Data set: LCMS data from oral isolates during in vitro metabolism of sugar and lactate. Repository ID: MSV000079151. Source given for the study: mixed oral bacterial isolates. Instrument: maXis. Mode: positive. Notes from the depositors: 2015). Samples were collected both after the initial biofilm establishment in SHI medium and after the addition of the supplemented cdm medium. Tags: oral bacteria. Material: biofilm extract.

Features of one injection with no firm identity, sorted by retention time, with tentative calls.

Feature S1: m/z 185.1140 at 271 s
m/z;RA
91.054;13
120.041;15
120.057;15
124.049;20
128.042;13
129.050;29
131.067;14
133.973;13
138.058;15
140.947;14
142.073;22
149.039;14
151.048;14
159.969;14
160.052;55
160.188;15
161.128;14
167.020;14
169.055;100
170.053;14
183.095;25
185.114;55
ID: Neutral losses: C4H8 to 129.050.

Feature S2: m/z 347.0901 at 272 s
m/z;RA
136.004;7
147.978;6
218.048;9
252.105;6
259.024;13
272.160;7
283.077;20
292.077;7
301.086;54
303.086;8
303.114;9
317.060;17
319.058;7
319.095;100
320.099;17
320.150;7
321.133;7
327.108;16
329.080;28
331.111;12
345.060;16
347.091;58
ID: Neutral losses: H2O to 329.080, CO to 319.095. Formula candidates: C13H19N2O7S+ (score 0.10, explains 57%).

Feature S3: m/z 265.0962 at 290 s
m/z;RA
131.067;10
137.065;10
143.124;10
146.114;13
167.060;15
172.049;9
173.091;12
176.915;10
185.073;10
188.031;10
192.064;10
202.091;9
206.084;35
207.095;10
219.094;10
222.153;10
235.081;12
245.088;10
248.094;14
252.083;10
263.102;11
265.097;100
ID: Neutral losses: HF to 245.088.
